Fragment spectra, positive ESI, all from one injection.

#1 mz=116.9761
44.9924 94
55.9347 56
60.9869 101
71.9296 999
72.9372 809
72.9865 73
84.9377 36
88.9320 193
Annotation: Reads as inorganic or metal-containing ion.

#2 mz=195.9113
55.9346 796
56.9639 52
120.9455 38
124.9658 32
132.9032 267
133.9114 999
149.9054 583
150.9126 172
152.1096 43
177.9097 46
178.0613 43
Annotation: Reads as inorganic or metal-containing ion.

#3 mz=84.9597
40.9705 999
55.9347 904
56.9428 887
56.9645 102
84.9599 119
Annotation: Reads as inorganic or metal-containing ion.

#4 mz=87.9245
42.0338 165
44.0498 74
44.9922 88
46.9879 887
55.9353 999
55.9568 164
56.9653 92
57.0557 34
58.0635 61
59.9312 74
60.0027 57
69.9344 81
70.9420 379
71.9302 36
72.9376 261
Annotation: Reads as inorganic or metal-containing ion.

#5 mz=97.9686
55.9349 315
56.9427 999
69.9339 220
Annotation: Reads as inorganic or metal-containing ion.

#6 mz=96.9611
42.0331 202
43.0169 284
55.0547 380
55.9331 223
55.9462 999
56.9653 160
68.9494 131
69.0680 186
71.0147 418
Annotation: No formula scored well. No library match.

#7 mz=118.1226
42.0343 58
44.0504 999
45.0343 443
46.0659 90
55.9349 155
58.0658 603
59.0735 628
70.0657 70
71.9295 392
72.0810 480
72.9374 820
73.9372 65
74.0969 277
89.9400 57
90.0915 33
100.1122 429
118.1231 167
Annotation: [M+H]+ of C6H15NO, probably N,N-Diethylethanolamine, CCN(CC)CCO. Class: Organonitrogen compounds.
Chance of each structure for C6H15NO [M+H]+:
- 0.84 N,N-Diethylethanolamine, CCN(CC)CCO
- 0.16 something else
Peak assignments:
- 42.0343 = C2H4N+ loss of C4H12O
- 44.0504 = C2H6N+ loss of C4H10O
- 45.0343 = C2H5O+ loss of C4H11N
- 46.0659 = C2H8N+ loss of C4H8O
- 58.0658 = C3H8N+ loss of C3H8O
- 70.0657 = C4H8N+ loss of C2H8O
- 72.0810 = C4H10N+ loss of C2H6O
- 74.0969 = C4H12N+ loss of C2H4O
- 100.1122 = C6H14N+ loss of H2O
- 118.1231 = C6H16NO+ precursor

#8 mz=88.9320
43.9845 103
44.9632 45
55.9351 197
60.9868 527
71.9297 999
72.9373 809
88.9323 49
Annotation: Reads as inorganic or metal-containing ion.

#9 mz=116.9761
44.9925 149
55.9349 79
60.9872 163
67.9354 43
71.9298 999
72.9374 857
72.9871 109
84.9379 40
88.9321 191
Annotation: Reads as inorganic or metal-containing ion.

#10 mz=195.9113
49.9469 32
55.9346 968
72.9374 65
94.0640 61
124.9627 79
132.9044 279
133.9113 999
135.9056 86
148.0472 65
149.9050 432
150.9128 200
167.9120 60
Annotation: Reads as inorganic or metal-containing ion.

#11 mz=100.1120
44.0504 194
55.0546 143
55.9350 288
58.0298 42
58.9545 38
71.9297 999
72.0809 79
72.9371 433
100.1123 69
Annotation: C6H14N+; most likely C6H13N as [M+H]+. No structure assigned. Some main peaks are unassigned, so the spectrum may be mixed.

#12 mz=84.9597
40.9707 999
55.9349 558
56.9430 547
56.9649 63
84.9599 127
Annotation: Reads as inorganic or metal-containing ion.

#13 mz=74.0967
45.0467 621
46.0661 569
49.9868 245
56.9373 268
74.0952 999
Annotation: Tentative composition C4H12N+.

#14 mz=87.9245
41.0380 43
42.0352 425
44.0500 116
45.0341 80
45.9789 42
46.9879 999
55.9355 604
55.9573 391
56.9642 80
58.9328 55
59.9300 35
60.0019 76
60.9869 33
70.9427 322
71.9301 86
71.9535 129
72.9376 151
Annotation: Reads as inorganic or metal-containing ion.

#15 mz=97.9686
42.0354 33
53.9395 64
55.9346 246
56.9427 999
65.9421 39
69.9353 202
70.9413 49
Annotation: Reads as inorganic or metal-containing ion.

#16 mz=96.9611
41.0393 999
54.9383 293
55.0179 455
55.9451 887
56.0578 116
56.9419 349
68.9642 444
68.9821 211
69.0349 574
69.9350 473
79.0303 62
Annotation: No formula scored well. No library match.

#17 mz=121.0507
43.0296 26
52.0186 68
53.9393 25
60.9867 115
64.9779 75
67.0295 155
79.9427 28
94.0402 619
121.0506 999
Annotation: [M+H]+ of C5H4N4, probably Purine, c1ncc2nc[nH]c2n1. Class: Diazines.
Chance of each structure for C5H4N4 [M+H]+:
- 0.80 Purine, c1ncc2nc[nH]c2n1
- 0.04 4-aminopyrimidine-5-carbonitrile, N#Cc1cncnc1N
- 0.03 1H-pyrrolo[2,3-d]imidazol-5-imine, N=C1C=c2[nH]cnc2=N1
- 0.13 something else
Peak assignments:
- 52.0186 = C3H2N+ loss of C2H3N3
- 67.0295 = C3H3N2+ loss of C2H2N2
- 94.0402 = C4H4N3+ loss of HCN
- 121.0506 = C5H5N4+ precursor

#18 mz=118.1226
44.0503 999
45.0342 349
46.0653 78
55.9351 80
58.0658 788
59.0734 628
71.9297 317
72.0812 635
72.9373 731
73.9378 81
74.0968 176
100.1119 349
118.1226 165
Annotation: [M+H]+ of C6H15NO, probably N,N-Diethylethanolamine, CCN(CC)CCO. Class: Organonitrogen compounds.
Chance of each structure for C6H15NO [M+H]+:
- 0.84 N,N-Diethylethanolamine, CCN(CC)CCO
- 0.16 something else
Peak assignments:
- 44.0503 = C2H6N+ loss of C4H10O
- 45.0342 = C2H5O+ loss of C4H11N
- 46.0653 = C2H8N+ loss of C4H8O
- 58.0658 = C3H8N+ loss of C3H8O
- 72.0812 = C4H10N+ loss of C2H6O
- 74.0968 = C4H12N+ loss of C2H4O
- 100.1119 = C6H14N+ loss of H2O
- 118.1226 = C6H16NO+ precursor

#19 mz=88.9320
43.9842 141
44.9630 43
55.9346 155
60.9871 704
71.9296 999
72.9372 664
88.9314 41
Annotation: Reads as inorganic or metal-containing ion.

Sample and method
Source: Homo sapiens
MS platform: 6545 Q-TOF LC/MS
Study: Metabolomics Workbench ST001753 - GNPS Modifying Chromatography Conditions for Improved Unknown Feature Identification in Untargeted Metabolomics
